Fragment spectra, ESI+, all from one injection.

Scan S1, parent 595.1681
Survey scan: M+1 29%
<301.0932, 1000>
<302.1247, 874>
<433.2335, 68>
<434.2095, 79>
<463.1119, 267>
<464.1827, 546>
Tentative composition C27H31O15+. This scan alone may not settle the call. Some main peaks are unassigned, so the spectrum may be mixed. Retention time: 45.8 min. Energy setting: 35.

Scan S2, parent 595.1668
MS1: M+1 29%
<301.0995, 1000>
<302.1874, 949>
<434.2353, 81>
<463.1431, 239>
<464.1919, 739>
The ion is C27H31O15+. This scan alone may not settle the call. Retention time: 45.8 min. Energy setting: 35.

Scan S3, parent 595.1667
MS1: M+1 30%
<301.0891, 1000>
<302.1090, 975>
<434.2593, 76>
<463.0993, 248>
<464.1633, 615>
The ion is C27H31O15+. This scan alone may not settle the call. Retention time: 45.8 min. Energy setting: 35.

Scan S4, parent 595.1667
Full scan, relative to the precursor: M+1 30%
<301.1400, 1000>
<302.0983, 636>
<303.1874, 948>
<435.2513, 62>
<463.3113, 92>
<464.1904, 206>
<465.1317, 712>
The ion is C27H31O15+. This scan alone may not settle the call. Some main peaks are unassigned, so the spectrum may be mixed. Retention time: 45.8 min. Energy setting: 35.

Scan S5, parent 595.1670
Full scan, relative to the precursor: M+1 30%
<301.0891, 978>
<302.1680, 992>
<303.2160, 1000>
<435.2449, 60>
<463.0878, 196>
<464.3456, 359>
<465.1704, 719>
The ion is C27H31O15+. This scan alone may not settle the call. Retention time: 45.9 min. Energy setting: 35.

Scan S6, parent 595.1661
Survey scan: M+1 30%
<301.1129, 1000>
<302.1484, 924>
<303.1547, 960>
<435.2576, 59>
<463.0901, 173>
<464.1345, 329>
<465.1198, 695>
Tentative composition C27H31O15+. This scan alone may not settle the call. Retention time: 45.9 min. Energy setting: 35.

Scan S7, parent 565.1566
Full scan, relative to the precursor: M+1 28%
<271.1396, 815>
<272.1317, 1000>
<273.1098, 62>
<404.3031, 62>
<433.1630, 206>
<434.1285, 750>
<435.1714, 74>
Tentative composition C26H29O14+. This scan alone may not settle the call. Some main peaks are unassigned, so the spectrum may be mixed. Retention time: 46.1 min. Energy setting: 35.

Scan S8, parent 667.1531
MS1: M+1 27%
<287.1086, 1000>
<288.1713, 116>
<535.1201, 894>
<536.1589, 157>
Formula candidates: C28H32N2O15P+ (88% of fragment height). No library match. Retention time: 46.1 min. Energy setting: 35.

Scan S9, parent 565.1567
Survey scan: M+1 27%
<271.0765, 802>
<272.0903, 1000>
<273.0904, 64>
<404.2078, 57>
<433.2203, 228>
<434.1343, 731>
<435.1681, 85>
Tentative composition C26H29O14+. This scan alone may not settle the call. (p = 0.77). Retention time: 46.1 min. Energy setting: 35.
Peak formulas, by exact mass: 271.0765 = C19H11O2+; 272.0903 = C12H16O7+•; 273.0904 = C19H13O2+; 434.1343 = C25H22O7+•

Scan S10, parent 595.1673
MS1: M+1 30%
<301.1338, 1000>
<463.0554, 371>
The ion is C27H31O15+. This scan alone may not settle the call. Some main peaks are unassigned, so the spectrum may be mixed. Retention time: 46.1 min. Energy setting: 35.

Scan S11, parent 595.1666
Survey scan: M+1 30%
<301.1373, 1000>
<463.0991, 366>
The ion is C27H31O15+. This scan alone may not settle the call. Some main peaks are unassigned, so the spectrum may be mixed. Retention time: 46.2 min. Energy setting: 35.

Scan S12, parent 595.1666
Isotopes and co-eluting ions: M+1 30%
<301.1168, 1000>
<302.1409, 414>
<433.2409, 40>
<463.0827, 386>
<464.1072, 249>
Tentative composition C27H31O15+. This scan alone may not settle the call. Some main peaks are unassigned, so the spectrum may be mixed. Retention time: 46.2 min. Energy setting: 35.

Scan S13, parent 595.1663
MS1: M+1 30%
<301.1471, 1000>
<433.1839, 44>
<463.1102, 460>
The ion is C27H31O15+. This scan alone may not settle the call. Retention time: 46.2 min. Energy setting: 35.

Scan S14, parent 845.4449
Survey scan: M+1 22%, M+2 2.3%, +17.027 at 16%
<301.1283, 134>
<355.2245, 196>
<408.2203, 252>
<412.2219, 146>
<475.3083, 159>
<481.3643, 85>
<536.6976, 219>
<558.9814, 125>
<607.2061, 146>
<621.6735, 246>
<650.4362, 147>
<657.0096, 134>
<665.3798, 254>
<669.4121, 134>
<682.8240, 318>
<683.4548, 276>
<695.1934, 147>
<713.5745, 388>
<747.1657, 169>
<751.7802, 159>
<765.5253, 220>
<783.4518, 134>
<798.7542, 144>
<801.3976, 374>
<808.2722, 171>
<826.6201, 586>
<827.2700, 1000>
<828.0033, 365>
Neutral losses: C6H8O6 to 669.4121, C6H12O6 to 665.3798. Formula: undetermined. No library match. Retention time: 46.2 min. Energy setting: 35.

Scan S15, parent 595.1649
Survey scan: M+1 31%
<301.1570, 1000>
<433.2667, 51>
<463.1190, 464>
Tentative composition C27H31O15+. This scan alone may not settle the call. Retention time: 46.2 min. Energy setting: 35.

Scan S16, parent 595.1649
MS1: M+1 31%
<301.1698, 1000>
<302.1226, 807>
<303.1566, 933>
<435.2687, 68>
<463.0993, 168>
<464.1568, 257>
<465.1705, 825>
Tentative composition C27H31O15+. This scan alone may not settle the call. Retention time: 46.2 min. Energy setting: 35.

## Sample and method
Listed for the study as a whole: Petroselinum crispum, blank sample
MS platform: LTQ-FT (Thermo Fisher Scientific)
Sample: tissue: shoot; cultivar: Paramount; organism: Petroselinum crispum; treatment: cultivation shelf grown
Data set: LC-MS analysis of parsley
Repository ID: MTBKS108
